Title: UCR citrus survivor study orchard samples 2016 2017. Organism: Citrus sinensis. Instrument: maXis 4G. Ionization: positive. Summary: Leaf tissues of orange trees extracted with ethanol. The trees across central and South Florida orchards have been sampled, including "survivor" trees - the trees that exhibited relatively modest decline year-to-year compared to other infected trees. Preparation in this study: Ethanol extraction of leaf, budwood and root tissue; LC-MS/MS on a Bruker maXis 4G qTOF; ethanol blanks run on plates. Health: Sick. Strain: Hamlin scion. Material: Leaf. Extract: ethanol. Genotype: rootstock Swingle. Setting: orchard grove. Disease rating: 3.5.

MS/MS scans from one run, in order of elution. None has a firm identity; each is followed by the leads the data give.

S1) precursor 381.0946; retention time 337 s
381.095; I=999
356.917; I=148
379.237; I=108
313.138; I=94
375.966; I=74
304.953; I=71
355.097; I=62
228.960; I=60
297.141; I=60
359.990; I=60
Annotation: Best ion formula, uncertain: C19H18NaO7+. This scan alone may not settle the call.

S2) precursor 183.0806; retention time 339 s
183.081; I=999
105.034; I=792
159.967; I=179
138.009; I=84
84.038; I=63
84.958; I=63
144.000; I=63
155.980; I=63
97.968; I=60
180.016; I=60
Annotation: [M+H]+ of C13H10O, probably Benzophenone, O=C(c1ccccc1)c1ccccc1.
Peak assignments: 183.081 C13H11O+ precursor; 105.034 C7H5O+ benzoyl
Possible structures for C13H10O [M+H]+ (probability): Benzophenone, O=C(c1ccccc1)c1ccccc1 0.88; none of these 0.12

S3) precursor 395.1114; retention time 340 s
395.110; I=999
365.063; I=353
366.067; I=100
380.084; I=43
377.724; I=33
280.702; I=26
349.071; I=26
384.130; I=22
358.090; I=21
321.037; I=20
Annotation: [M+Na]+ of C20H20O7; probably Tangeritin, COc1ccc(-c2cc(=O)c3c(OC)c(OC)c(OC)c(OC)c3o2)cc1 or a near isomer.
Peak assignments: 395.110 C20H20NaO7+ precursor; 365.063 C18H14NaO7+ (loss of C2H6); 349.071 C18H14NaO6+ (loss of C2H6O); 321.037 C16H10NaO6+ (loss of C4H10O)
Possible structures for C20H20O7 [M+Na]+ (probability): Tangeritin, COc1ccc(-c2cc(=O)c3c(OC)c(OC)c(OC)c(OC)c3o2)cc1 0.31; 5,6,7,8-tetramethoxy-2-(2-methoxyphenyl)chromen-4-one, COc1ccccc1-c1cc(=O)c2c(OC)c(OC)c(OC)c(OC)c2o1 0.05; Sinensetin, COc1ccc(-c2cc(=O)c3c(OC)c(OC)c(OC)cc3o2)cc1OC 0.04; none of these 0.60

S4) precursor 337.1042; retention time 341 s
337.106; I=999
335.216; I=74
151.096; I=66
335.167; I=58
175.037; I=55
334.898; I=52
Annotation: Ion formula C18H18NaO5+; adduct and structure open. Another ion of the same compound would help confirm this.

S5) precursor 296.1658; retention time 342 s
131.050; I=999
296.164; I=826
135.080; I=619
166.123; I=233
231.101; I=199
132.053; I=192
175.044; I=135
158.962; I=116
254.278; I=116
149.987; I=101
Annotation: Best ion formula, uncertain: C19H22NO2+.
Peak assignments: 296.164 C19H22NO2+ precursor; 166.123 C10H16NO+; 135.080 C9H11O+; 131.050 C9H7O+
Possible structures for C19H21NO2 [M+H]+ (probability): Herclavine, COc1ccc(CCN(C)C(=O)C=Cc2ccccc2)cc1 0.46; none of these 0.54

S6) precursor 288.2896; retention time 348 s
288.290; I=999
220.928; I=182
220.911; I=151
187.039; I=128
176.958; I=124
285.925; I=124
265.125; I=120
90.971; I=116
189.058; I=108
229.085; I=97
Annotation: Best ion formula, uncertain: C17H38NO2+.

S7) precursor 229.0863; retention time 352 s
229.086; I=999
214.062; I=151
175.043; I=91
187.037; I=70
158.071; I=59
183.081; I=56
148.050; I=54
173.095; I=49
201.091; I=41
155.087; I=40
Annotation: Ion formula C14H13O3+; adduct and structure open.

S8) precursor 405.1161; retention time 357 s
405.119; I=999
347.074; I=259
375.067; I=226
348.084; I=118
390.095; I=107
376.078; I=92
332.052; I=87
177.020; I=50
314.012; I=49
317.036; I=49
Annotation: Best ion formula, uncertain: C20H21O9+.

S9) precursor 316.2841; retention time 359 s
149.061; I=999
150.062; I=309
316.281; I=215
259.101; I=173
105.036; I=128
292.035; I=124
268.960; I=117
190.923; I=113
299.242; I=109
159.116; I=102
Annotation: Best ion formula, uncertain: C18H38NO3+. This scan alone may not settle the call. Some main peaks are unassigned, so the spectrum may be mixed.

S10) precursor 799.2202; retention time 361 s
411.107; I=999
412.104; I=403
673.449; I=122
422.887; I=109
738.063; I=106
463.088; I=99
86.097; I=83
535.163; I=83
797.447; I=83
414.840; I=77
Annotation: Ion formula C40H40NaO16+; adduct and structure open. This scan alone may not settle the call.

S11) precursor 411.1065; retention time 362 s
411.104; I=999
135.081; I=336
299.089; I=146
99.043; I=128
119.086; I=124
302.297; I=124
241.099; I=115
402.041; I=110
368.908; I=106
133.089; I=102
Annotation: Best ion formula, uncertain: C20H20NaO8+. This scan alone may not settle the call.

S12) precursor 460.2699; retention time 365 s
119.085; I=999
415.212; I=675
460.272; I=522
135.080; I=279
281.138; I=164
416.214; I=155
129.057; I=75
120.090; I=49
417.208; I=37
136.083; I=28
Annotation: Best ion formula, uncertain: C26H38NO6+.
Peak assignments: 460.272 C26H38NO6+ precursor; 415.212 C24H31O6+ (loss of C2H7N); 281.138 C15H21O5+; 135.080 C9H11O+; 119.085 C9H11+

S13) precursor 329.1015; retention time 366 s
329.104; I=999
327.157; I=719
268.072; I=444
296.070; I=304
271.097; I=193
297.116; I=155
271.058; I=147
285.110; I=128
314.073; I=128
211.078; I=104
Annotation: Ion C18H17O6+, likely [M+H]+ of C18H16O6; structure open.
Peak assignments: 329.104 C18H17O6+ precursor; 285.110 C17H17O4+ (loss of CO2); 271.097 C16H15O4+ (loss of C2H2O2); 271.058 C15H11O5+ (loss of C3H6O)

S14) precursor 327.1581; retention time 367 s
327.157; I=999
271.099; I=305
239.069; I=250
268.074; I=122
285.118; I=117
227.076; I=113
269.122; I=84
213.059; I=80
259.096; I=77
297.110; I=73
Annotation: Ion C20H23O4+, likely [M+H]+ of C20H22O4; structure open.

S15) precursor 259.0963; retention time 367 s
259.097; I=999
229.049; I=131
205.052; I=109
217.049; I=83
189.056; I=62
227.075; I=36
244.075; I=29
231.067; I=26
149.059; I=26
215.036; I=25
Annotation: Ion C15H15O4+, likely [M+H]+ of C15H14O4; structure open. This scan alone may not settle the call.
Peak assignments: 259.097 C15H15O4+ precursor; 229.049 C13H9O4+ (loss of C2H6); 217.049 C12H9O4+ (loss of C3H6); 189.056 C11H9O3+ (loss of C4H6O); 149.059 C9H9O2+

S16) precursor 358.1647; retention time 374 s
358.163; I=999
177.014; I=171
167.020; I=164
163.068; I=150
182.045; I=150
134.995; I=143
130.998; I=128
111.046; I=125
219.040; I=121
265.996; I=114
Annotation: Best ion formula, uncertain: C20H24NO5+. This scan alone may not settle the call.

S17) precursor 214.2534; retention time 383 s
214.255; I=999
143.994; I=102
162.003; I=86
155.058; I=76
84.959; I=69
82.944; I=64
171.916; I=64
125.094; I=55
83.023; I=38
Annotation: Best ion formula, uncertain: C14H32N+.

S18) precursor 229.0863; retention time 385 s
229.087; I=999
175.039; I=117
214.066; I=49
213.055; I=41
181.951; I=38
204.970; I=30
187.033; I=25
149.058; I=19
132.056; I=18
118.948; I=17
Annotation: Best ion formula, uncertain: C14H13O3+.

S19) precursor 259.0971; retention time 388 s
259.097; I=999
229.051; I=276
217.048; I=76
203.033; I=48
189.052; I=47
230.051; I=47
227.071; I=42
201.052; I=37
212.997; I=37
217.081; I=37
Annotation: Ion C15H15O4+, likely [M+H]+ of C15H14O4; structure open.

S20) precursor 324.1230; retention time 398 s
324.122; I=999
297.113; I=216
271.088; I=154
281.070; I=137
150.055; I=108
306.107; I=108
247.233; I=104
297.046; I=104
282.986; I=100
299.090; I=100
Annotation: Best ion formula, uncertain: C19H18NO4+.

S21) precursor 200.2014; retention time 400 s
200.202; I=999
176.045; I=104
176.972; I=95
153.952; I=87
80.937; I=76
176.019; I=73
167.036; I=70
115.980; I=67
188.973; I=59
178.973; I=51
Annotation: Best ion formula, uncertain: C12H26NO+.

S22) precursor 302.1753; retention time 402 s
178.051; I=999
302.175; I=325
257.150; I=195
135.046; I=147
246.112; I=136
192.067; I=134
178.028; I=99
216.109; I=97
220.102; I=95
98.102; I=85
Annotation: Ion C18H24NO3+, likely [M+H]+ of C18H23NO3; structure open.
Peak assignments: 302.175 C18H24NO3+ precursor; 246.112 C14H16NO3+ (loss of C4H8); 178.051 C9H8NO3+

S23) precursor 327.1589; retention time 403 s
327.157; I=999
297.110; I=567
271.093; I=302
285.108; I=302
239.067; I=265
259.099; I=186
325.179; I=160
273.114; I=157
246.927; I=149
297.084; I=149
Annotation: Ion C20H23O4+, likely [M+H]+ of C20H22O4; structure open.

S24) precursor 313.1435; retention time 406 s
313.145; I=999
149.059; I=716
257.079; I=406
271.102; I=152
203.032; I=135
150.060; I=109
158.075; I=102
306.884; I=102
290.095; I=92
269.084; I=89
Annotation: Ion C19H21O4+, likely [M+H]+ of C19H20O4; structure open.
Peak assignments: 313.145 C19H21O4+ precursor; 257.079 C15H13O4+ (loss of C4H8); 203.032 C11H7O4+; 149.059 C9H9O2+

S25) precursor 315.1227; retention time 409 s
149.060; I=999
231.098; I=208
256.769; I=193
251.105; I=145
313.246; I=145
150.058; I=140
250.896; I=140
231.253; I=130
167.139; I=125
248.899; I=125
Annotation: Best ion formula, uncertain: C18H19O5+. Some main peaks are unassigned, so the spectrum may be mixed.

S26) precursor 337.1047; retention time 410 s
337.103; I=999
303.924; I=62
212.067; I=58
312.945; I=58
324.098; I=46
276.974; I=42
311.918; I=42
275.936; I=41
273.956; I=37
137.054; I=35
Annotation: Ion formula C18H18NaO5+; adduct and structure open. Another ion of the same compound would help confirm this.

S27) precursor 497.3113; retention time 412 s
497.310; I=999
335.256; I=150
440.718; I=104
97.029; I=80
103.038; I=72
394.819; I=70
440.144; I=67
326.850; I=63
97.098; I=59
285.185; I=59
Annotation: Best ion formula, uncertain: C27H45O8+.

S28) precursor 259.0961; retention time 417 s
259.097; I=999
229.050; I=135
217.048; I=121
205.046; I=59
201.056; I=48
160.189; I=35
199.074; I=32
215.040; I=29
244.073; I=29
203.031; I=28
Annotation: Ion C15H15O4+, likely [M+H]+ of C15H14O4; structure open.
Peak assignments: 259.097 C15H15O4+ precursor; 229.050 C13H9O4+ (loss of C2H6); 217.048 C12H9O4+ (loss of C3H6); 201.056 C12H9O3+ (loss of C3H6O); 199.074 C13H11O2+ (loss of C2H4O2)
Possible structures for C15H14O4 [M+H]+ (probability): Xanthoxyletin, COc1c2c(cc3oc(=O)ccc13)OC(C)(C)C=C2 0.24; 5-Methoxyseselin, COc1cc2c(c3oc(=O)ccc13)C=CC(C)(C)O2 0.07; none of these 0.69

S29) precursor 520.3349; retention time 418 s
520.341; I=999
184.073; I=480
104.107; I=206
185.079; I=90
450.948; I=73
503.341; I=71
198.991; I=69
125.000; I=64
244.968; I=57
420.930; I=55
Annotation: Tentatively the lipid LPC 18:2 (C26H50NO7P, [M+H]+). This scan alone may not settle the call.
Peak assignments: 520.341 C26H51NO7P+ precursor; 184.073 C5H15NO4P+; 125.000 C2H6O4P+; 104.107 C5H14NO+

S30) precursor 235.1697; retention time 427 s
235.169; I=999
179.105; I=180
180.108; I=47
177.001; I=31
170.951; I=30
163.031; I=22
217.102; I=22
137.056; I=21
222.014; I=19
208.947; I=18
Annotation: Best ion formula, uncertain: C15H23O2+.

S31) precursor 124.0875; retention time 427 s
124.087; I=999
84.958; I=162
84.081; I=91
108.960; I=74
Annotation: Best ion formula, uncertain: C6H10N3+. This scan alone may not settle the call.

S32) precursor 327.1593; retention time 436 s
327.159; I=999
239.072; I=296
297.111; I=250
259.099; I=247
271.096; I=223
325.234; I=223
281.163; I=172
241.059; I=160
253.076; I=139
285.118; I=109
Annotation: Best ion formula, uncertain: C20H23O4+.

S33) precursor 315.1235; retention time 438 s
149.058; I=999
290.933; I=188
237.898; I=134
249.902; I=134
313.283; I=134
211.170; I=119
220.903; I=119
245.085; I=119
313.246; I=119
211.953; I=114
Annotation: Best ion formula, uncertain: C18H19O5+. This scan alone may not settle the call. Some main peaks are unassigned, so the spectrum may be mixed.

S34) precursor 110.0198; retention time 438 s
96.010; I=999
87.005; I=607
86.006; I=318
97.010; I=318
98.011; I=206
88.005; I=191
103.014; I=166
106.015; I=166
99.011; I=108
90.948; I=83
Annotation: Probably not a sample metabolite as such: magnesium adduct ion, MgC2H7O2Na+. This scan alone may not settle the call.
